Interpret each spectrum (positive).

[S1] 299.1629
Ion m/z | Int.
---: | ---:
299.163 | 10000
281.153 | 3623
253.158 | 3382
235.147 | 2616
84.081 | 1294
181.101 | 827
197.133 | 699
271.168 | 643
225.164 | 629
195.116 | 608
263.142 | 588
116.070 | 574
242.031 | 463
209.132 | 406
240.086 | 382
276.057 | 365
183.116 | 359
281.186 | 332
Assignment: Losses from the precursor: H2O to 281.153, CO to 271.168, CH2O2 to 253.158, CH2O2 + H2O to 235.147. Fragments with one fitting formula: 84.081 C5H10N+. tR 7.9 min.

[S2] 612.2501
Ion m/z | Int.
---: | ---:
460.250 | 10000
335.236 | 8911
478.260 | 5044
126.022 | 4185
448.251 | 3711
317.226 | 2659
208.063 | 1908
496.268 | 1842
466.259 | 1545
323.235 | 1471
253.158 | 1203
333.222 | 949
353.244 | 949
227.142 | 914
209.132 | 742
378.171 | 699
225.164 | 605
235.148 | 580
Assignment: Likely formula C26H45NO11S2 ([M+H]+, ion C26H46NO11S2+). Confidence 0.94. tR 7.9 min.
Candidates for C26H45NO11S2 [M+H]+, with the chance of each: 0.07 CC(CCC(=O)NCCS(=O)(=O)O)C1CCC2C3C(O)CC4CC(OS(=O)(=O)O)CCC4(CO)C3CC(O)C12C (in silico) | 0.05 CC(CCC(=O)NCCS(=O)(=O)O)C1CCC2C3C(O)CC4CC(OS(=O)(=O)O)CCC4(C)C3CC(O)C12CO (in silico) | 0.88 something else
Peak assignments: m/z 126.022 C2H8NO3S+ | m/z 208.063 C7H14NO4S+ | m/z 209.132 C16H17+ | m/z 225.164 C17H21+ | m/z 227.142 C16H19O+ | m/z 235.148 C18H19+ | m/z 253.158 C18H21O+ | m/z 317.226 C24H29+ | m/z 323.235 C23H31O+ | m/z 333.222 C24H29O+ | m/z 335.236 C24H31O+ | m/z 448.251 C25H38NO4S+

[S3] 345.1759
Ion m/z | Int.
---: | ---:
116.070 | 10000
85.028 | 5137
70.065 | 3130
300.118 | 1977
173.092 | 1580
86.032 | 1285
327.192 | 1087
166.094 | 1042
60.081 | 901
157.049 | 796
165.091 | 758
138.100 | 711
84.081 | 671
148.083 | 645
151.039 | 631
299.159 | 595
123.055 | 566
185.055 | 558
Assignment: Tentative composition C14H25N4O6+. Confidence 0.70. tR 7.8 min.
Candidates for C14H24N4O6 [M+H]+, with the chance of each: 0.15 Gln-Thr-Pro, CC(O)C(NC(=O)C(N)CCC(N)=O)C(=O)N1CCCC1C(=O)O | 0.06 Thr-Gln-Pro, CC(O)C(N)C(=O)NC(CCC(N)=O)C(=O)N1CCCC1C(=O)O | 0.79 something else
Peak assignments: m/z 60.081 C3H10N+ | m/z 70.065 C4H8N+ | m/z 84.081 C5H10N+ | m/z 85.028 C4H5O2+ | m/z 116.070 C5H10NO2+ | m/z 123.055 C6H7N2O+ | m/z 151.039 C8H7O3+ | m/z 157.049 C7H9O4+ | m/z 165.091 C10H13O2+ | m/z 173.092 C7H13N2O3+ | m/z 185.055 C7H9N2O4+ | m/z 300.118 C12H18N3O6+

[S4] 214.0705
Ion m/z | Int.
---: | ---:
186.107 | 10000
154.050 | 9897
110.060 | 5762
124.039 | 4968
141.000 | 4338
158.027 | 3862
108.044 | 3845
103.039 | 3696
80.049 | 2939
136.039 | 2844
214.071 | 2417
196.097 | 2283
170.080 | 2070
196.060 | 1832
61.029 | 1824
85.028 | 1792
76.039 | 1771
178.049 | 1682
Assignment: Composition C9H12NO5+; not identified further. Confidence 1.00. tR 7.7 min.
Peak assignments: m/z 61.029 C2H5O2+ | m/z 76.039 C2H6NO2+ | m/z 80.049 C5H6N+ | m/z 85.028 C4H5O2+ | m/z 103.039 C4H7O3+ | m/z 108.044 C6H6NO+ | m/z 110.060 C6H8NO+ | m/z 124.039 C6H6NO2+ | m/z 136.039 C7H6NO2+ | m/z 154.050 C7H8NO3+ | m/z 170.080 C8H12NO3+ | m/z 178.049 C9H8NO3+ | m/z 196.060 C9H10NO4+ | m/z 214.071 C9H12NO5+ precursor

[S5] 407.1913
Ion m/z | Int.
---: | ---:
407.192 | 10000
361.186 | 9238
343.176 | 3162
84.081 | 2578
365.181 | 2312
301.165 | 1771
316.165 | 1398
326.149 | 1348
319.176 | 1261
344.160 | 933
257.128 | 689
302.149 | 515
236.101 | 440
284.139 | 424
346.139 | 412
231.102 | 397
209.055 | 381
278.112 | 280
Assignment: Losses from the precursor: C2H2O to 365.181, CH2O2 to 361.186, CH2O2 + H2O to 343.176. Candidate ion formulas, none certain: C19H27N4O6+ (95% of fragment height). If right, neutral C19H26N4O6, [M+H]+. Assuming C19H27N4O6+: fragment formulas: 365.181 C17H25N4O5+, 361.186 C18H25N4O4+, 346.139 C17H20N3O5+, 344.160 C18H22N3O4+, 343.176 C18H23N4O3+, 326.149 C18H20N3O3+, 319.176 C16H23N4O3+, 316.165 C17H22N3O3+, 302.149 C16H20N3O3+, 284.139 C16H18N3O2+, 257.128 C15H17N2O2+, 231.102 C14H15O3+, 209.055 C9H9N2O4+, 84.081 C5H10N+. tR 7.8 min.

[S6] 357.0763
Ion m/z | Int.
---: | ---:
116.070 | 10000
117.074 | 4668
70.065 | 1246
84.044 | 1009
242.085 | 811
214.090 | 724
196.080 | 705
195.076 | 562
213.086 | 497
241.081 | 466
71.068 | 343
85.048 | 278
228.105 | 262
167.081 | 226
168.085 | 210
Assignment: Fragments with one fitting formula: 116.070 C5H10NO2+, 84.044 C4H6NO+, 70.065 C4H8N+. tR 7.8 min.

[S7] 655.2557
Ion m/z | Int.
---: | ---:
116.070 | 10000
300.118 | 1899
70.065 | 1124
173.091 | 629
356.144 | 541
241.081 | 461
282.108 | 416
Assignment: Fragments with one fitting formula: 173.091 C7H13N2O3+, 116.070 C5H10NO2+, 70.065 C4H8N+. tR 7.8 min.

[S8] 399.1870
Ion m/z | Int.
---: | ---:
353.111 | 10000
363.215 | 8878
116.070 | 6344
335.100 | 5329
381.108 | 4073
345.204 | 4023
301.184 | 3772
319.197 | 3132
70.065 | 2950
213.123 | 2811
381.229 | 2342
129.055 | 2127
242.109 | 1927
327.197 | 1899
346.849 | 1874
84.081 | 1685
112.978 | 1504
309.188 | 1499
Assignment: Fragments with one fitting formula: 129.055 C6H9O3+, 116.070 C5H10NO2+, 84.081 C5H10N+, 70.065 C4H8N+. tR 7.8 min.

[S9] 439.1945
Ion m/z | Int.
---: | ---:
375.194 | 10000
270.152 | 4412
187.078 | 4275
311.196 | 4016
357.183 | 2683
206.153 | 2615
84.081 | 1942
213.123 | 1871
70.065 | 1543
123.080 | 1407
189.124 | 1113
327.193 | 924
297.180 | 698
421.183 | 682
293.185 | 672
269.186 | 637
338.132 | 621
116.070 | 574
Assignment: Fragments with one fitting formula: 123.080 C8H11O+, 116.070 C5H10NO2+, 84.081 C5H10N+, 70.065 C4H8N+. tR 7.9 min.

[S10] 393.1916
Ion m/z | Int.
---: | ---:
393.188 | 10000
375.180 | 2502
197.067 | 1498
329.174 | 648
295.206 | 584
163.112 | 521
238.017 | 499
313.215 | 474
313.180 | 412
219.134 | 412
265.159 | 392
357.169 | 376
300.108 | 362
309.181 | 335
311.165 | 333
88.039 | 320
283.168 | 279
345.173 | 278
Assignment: Candidate ion formulas, none certain: C22H25N4O3+ (63% of fragment height). If right, neutral C22H24N4O3, [M+H]+. Assuming C22H25N4O3+: fragment formulas: 375.180 C22H23N4O2+, 329.174 C21H21N4+, 311.165 C20H23O3+, 283.168 C19H23O2+, 265.159 C19H21O+, 197.067 C7H9N4O3+, 163.112 C11H15O+, 88.039 C3H6NO2+. tR 7.9 min.

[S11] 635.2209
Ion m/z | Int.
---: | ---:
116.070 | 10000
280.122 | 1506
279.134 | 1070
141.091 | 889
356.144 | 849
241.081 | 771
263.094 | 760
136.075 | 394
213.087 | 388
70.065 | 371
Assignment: Fragments with one fitting formula: 141.091 C8H13O2+, 116.070 C5H10NO2+. tR 7.7 min.

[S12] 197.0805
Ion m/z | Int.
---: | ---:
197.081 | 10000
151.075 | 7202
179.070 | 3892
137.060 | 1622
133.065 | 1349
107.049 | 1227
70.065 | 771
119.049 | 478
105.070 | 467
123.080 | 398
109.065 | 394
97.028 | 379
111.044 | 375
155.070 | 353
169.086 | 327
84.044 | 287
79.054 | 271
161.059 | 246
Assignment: Losses from the precursor: H2O to 179.070, CH2O2 to 151.075, C2H4O2 to 137.060, CH2O2 + H2O to 133.065. Fragments with one fitting formula: 123.080 C8H11O+, 111.044 C6H7O2+, 109.065 C7H9O+, 107.049 C7H7O+, 105.070 C8H9+, 97.028 C5H5O2+. tR 7.8 min.

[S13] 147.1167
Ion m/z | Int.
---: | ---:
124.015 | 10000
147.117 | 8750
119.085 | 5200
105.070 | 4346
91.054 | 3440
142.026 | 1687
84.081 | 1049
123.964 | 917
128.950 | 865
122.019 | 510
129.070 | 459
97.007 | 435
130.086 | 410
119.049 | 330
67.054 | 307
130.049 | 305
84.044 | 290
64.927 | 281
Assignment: Losses from the precursor: C2H4 to 119.085, C3H6 to 105.070, C4H8 to 91.054. Fragments with one fitting formula: 119.085 C9H11+, 105.070 C8H9+, 91.054 C7H7+. tR 7.9 min.

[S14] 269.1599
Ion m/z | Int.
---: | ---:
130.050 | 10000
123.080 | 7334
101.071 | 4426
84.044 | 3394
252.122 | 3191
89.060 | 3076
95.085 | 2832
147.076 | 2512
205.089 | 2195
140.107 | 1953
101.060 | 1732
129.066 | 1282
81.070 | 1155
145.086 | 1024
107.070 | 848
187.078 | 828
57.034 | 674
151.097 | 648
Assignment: Fragments with one fitting formula: 151.097 C6H15O4+, 147.076 C5H11N2O3+, 140.107 C8H14NO+, 130.050 C5H8NO3+, 129.066 C5H9N2O2+, 107.070 C4H11O3+, 101.071 C4H9N2O+, 89.060 C4H9O2+, 84.044 C4H6NO+, 57.034 C3H5O+. tR 7.7 min.

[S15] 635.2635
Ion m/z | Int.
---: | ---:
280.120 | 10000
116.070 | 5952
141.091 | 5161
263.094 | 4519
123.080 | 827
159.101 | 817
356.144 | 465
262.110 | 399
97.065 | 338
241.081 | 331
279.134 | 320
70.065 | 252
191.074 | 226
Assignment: Fragments with one fitting formula: 159.101 C8H15O3+, 141.091 C8H13O2+, 123.080 C8H11O+, 116.070 C5H10NO2+. tR 7.8 min.

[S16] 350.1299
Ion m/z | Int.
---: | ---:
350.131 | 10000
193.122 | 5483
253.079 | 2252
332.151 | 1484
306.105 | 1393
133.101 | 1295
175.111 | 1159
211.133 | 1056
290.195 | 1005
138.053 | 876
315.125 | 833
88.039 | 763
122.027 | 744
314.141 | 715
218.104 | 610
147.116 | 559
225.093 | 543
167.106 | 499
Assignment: Fragments with one fitting formula: 147.116 C11H15+, 133.101 C10H13+, 88.039 C3H6NO2+. tR 7.7 min.

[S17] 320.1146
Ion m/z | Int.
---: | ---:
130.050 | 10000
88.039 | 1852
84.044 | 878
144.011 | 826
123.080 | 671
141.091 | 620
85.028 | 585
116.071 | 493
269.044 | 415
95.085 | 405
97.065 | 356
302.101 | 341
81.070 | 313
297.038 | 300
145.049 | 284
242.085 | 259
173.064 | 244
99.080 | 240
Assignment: Candidate ion formulas, none certain: C13H22NO6S+ (83% of fragment height). If right, neutral C13H21NO6S, [M+H]+. Assuming C13H22NO6S+: assigned ions: 144.011 C5H6NO2S+, 141.091 C8H13O2+, 130.050 C5H8NO3+, 123.080 C8H11O+, 116.071 C5H10NO2+, 95.085 C7H11+, 88.039 C3H6NO2+, 85.028 C4H5O2+, 84.044 C4H6NO+. tR 7.8 min.

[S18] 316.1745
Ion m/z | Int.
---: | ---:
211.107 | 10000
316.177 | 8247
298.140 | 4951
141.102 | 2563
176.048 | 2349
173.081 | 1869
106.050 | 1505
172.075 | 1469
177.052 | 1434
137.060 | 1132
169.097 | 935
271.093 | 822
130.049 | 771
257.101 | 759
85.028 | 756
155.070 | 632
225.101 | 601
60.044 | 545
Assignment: Fragments with one fitting formula: 173.081 C8H13O4+, 169.097 C8H13N2O2+, 155.070 C8H11O3+, 141.102 C7H13N2O+, 106.050 C3H8NO3+, 85.028 C4H5O2+. tR 8.0 min.

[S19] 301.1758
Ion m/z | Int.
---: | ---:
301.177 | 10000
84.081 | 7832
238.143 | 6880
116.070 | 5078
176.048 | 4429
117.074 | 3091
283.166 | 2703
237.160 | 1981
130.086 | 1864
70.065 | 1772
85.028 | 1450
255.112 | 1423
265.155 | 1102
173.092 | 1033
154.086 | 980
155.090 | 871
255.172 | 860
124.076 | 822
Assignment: Tentative composition C14H25N2O5+. Confidence 0.82. tR 7.9 min.
Peak assignments: m/z 70.065 C4H8N+ | m/z 84.081 C5H10N+ | m/z 85.028 C4H5O2+ | m/z 116.070 C5H10NO2+ | m/z 124.076 C7H10NO+ | m/z 130.086 C6H12NO2+ | m/z 154.086 C8H12NO2+ | m/z 173.092 C7H13N2O3+ | m/z 237.160 C13H21N2O2+ | m/z 238.143 C13H20NO3+ | m/z 301.177 C14H25N2O5+ precursor

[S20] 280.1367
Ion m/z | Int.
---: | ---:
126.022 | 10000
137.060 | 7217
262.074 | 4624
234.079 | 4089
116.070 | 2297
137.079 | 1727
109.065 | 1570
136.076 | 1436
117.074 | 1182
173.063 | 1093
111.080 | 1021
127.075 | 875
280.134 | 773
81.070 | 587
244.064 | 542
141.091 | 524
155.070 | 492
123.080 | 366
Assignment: Tentative composition C14H19N2O4+. The selected precursor is its M+1 isotope peak. Confidence 0.58. tR 7.7 min.

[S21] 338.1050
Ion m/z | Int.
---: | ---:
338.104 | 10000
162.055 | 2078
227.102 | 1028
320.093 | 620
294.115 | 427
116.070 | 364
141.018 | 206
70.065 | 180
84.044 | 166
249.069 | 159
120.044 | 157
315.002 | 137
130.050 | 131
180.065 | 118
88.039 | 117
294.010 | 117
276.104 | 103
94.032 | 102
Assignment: Losses from the precursor: H2O to 320.093, CO2 to 294.115. Fragments with one fitting formula: 141.018 C6H5O4+, 130.050 C5H8NO3+, 116.070 C5H10NO2+, 88.039 C3H6NO2+, 84.044 C4H6NO+, 70.065 C4H8N+. tR 7.9 min.

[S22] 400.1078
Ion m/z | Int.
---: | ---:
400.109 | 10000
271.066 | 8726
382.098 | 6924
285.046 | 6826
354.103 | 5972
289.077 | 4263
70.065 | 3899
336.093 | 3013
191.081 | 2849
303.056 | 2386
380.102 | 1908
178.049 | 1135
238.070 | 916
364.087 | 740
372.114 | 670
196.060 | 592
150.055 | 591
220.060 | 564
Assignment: Losses from the precursor: H2O to 382.098, CH2O2 to 354.103, CH2O2 + H2O to 336.093, C5H7NO3 to 271.066. Candidate ion formulas, none certain: C13H22NO13+ (84% of fragment height); C17H23ClN3O4S+ (92% of fragment height). Assuming C13H22NO13+: peaks explained: 382.098 C13H20NO12+, 372.114 C12H22NO12+, 364.087 C13H18NO11+, 354.103 C12H20NO11+, 336.093 C12H18NO10+, 303.056 C8H15O12+, 289.077 C8H17O11+, 285.046 C8H13O11+, 271.066 C8H15O10+, 238.070 C11H12NO5+, 220.060 C11H10NO4+, 196.060 C9H10NO4+, 178.049 C9H8NO3+, 150.055 C8H8NO2+, 70.065 C4H8N+. tR 7.8 min.

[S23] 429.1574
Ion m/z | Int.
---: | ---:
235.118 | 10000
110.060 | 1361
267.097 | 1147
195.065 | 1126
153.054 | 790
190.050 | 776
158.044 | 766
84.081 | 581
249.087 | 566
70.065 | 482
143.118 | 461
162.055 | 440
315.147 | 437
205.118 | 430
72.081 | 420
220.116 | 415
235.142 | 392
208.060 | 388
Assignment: Fragments with one fitting formula: 153.054 C8H9O3+, 110.060 C6H8NO+, 84.081 C5H10N+. tR 7.9 min.

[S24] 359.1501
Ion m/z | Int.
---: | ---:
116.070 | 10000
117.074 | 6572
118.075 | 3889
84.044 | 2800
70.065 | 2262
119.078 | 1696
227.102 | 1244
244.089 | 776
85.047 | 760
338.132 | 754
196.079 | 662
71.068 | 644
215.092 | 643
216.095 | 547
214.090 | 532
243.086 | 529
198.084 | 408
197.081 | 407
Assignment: Fragments with one fitting formula: 116.070 C5H10NO2+, 84.044 C4H6NO+, 70.065 C4H8N+. tR 7.8 min.

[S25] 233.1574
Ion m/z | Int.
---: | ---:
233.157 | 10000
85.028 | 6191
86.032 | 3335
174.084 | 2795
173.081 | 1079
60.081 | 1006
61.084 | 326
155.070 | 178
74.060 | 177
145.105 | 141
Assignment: Composition C11H22NO4+; not identified further. The selected precursor is its M+1 isotope peak. Confidence 0.98. tR 7.9 min.

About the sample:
Sample origin: Homo sapiens
Method: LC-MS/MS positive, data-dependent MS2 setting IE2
Material: meconium
Title: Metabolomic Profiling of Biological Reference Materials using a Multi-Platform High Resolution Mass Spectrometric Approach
